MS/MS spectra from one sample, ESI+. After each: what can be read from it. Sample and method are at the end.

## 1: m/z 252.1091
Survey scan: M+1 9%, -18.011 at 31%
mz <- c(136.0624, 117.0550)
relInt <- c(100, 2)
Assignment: Tentatively Deoxyadenosine, Nc1ncnc2c1ncn2C1CC(O)C(CO)O1 (C10H13N5O3, [M+H]+). RT = 3.8 min CE 35.
Chance of each structure for C10H13N5O3 [M+H]+: 0.56 Deoxyadenosine, Nc1ncnc2c1ncn2C1CC(O)C(CO)O1; 0.05 5'-deoxyadenosine, CC1OC(n2cnc3c(N)ncnc32)C(O)C1O; 0.39 something else
Peak formulas, by exact mass: 136.0624: C5H6N5+

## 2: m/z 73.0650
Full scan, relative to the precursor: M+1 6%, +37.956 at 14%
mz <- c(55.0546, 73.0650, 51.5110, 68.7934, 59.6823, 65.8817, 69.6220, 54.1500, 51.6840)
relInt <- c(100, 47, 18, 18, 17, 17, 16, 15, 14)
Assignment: The ion is C4H9O+. RT = 3.8 min CE 35.

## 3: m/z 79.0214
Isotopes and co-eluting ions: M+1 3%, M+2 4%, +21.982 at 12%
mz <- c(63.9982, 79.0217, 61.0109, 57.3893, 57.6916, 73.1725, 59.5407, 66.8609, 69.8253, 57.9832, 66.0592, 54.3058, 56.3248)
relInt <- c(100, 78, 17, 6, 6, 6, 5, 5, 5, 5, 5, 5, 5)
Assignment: The ion is C2H7OS+. RT = 3.8 min CE 35.
Chance of each structure for C2H6OS [M+H]+: 0.21 Dimethyl sulfoxide, C[S+](C)[O-]; 0.07 2-Mercaptoethanol, OCCS; 0.72 something else
Peak formulas, by exact mass: 61.0109: C2H5S+ (H2O lost); 79.0217: C2H7OS+ precursor

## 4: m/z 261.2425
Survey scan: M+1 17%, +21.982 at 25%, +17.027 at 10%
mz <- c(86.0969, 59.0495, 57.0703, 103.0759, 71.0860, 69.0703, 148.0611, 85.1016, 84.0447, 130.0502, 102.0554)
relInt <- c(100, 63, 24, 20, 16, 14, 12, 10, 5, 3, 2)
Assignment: Low-mass fragments fit 103.0759 C5H11O2+, 85.1016 C6H13+, 71.0860 C5H11+, 59.0495 C3H7O+, 57.0703 C4H9+. RT = 3.9 min CE 35.

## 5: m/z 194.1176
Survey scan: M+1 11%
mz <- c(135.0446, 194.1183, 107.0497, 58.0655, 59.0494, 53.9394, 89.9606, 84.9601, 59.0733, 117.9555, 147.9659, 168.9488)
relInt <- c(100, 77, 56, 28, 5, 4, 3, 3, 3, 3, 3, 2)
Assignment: Tentatively (4-carboxyphenyl)methyl-trimethylazanium, C[N+](C)(C)Cc1ccc(C(=O)O)cc1 (C11H16NO2, [M]+). RT = 3.9 min CE 35.
Chance of each structure for C11H16NO2 [M]+: 0.56 (4-carboxyphenyl)methyl-trimethylazanium, C[N+](C)(C)Cc1ccc(C(=O)O)cc1; 0.06 (3-carboxyphenyl)methyl-trimethylazanium, C[N+](C)(C)Cc1cccc(C(=O)O)c1; 0.38 something else
Peak formulas, by exact mass: 58.0655: C3H8N+; 59.0494: C3H7O+; 107.0497: C7H7O+ (C4H9NO lost); 135.0446: C8H7O2+ (C3H9N lost); 194.1183: C11H16NO2+ precursor

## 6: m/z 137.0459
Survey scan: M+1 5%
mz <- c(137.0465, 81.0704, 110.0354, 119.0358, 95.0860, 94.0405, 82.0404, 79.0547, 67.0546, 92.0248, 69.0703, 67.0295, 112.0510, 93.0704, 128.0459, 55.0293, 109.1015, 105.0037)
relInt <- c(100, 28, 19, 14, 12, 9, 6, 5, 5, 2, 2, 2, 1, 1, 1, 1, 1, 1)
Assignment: The ion is C5H5N4O+. RT = 3.9 min CE 35.

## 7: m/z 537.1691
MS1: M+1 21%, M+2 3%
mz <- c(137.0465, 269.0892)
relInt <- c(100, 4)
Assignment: The ion is C20H25N8O10+. Class: Purine nucleosides. RT = 3.9 min CE 35.
Chance of each structure for C10H12N4O5 [2M+H]+: 0.30 Inosine, O=c1nc[nH]c2c1ncn2C1OC(CO)C(O)C1O; 0.70 something else
Peak formulas, by exact mass: 137.0465: C5H5N4O+

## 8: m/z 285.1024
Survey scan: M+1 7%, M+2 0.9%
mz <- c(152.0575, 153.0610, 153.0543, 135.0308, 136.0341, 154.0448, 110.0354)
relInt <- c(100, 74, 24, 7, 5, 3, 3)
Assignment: Ion C10H14N5O5+, likely [M+H]+ of C10H13N5O5; structure open. Class: Purine nucleosides. What was isolated is the M+1 isotope of that ion. RT = 3.9 min CE 35.

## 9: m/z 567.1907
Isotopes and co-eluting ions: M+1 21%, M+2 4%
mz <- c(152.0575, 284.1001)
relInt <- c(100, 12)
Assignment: The ion is C20H27N10O10+. RT = 3.9 min CE 35.
Chance of each structure for C10H13N5O5 [2M+H]+: 0.30 Guanosine, Nc1nc2c(ncn2C2OC(CO)C(O)C2O)c(=O)[nH]1; 0.03 Crotonoside, Nc1nc(O)nc2c1ncn2C1OC(CO)C(O)C1O; 0.67 something else
Peak formulas, by exact mass: 152.0575: C5H6N5O+; 284.1001: C10H14N5O5+

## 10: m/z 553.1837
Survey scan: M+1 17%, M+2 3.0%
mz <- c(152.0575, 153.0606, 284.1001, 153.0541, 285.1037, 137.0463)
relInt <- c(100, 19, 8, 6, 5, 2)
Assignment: Not annotated. RT = 3.9 min CE 35.

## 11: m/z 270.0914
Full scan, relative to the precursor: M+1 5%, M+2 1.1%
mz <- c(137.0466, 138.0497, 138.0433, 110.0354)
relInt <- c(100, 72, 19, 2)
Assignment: The ion is C10H13N4O5+. What was isolated is the M+1 isotope of that ion. RT = 3.9 min CE 35.

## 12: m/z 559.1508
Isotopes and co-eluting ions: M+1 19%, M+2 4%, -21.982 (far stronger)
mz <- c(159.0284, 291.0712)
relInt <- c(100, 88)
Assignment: The ion is C20H24N8NaO10+. Class: Purine nucleosides. RT = 3.9 min CE 35.
Peak formulas, by exact mass: 159.0284: C5H4N4NaO+; 291.0712: C10H12N4NaO5+

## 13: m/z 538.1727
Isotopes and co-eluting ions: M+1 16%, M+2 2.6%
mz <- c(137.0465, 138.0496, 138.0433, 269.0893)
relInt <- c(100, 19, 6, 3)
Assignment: The ion is C20H25N8O10+. What was isolated is the M+1 isotope of that ion. RT = 3.9 min CE 35.

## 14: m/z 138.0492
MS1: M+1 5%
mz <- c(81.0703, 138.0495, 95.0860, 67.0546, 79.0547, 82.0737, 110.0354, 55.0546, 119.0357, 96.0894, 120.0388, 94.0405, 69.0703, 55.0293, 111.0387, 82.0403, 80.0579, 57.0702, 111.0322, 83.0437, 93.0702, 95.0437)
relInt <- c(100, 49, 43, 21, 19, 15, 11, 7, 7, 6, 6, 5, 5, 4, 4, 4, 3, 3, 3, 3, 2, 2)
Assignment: The ion is C5H5N4O+. What was isolated is the M+1 isotope of that ion. RT = 3.9 min CE 35.

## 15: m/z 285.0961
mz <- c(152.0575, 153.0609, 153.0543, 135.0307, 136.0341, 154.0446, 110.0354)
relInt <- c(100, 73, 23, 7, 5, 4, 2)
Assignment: Low-mass fragments fit 135.0307 C5H3N4O+. The spectrum may be mixed. RT = 3.9 min CE 35.

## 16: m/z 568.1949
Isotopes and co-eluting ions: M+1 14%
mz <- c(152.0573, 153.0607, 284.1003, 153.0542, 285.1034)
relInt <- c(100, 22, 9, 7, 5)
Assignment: The ion is C20H27N10O10+. What was isolated is the M+1 isotope of that ion. RT = 3.9 min CE 35.

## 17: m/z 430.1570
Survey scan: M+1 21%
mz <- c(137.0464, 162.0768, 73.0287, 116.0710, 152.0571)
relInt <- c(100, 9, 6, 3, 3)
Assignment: Formula candidates: C16H24N5O9+ (71% of fragment height). Top candidate: [M+H]+ of C16H23N5O9. Assuming C16H24N5O9+: peaks explained: 162.0768 C6H12NO4+, 137.0464 C5H5N4O+, 73.0287 C3H5O2+. RT = 3.9 min CE 35.

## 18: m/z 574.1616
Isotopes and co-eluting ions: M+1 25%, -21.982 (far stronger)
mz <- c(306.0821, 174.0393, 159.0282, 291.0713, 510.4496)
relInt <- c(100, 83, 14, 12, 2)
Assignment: Unassigned. RT = 3.9 min CE 35.

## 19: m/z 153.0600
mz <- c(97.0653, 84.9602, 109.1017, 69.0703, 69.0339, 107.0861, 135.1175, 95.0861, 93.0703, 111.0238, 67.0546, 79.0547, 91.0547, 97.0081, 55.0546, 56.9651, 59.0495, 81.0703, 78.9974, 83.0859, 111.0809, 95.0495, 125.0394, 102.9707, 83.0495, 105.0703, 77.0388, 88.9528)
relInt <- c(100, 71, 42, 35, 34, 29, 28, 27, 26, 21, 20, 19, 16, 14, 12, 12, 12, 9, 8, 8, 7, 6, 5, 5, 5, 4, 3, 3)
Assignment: Tentative composition C5H6N5O+. What was isolated is the M+1 isotope of that ion. The spectrum may be mixed. RT = 4.0 min CE 35.

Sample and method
Organism: Vibrio cholerae
MS platform: Thermo Fusion Orbitrap
This injection: strain: N16961 background; method: rp pos; material: bacterial cells
Dataset: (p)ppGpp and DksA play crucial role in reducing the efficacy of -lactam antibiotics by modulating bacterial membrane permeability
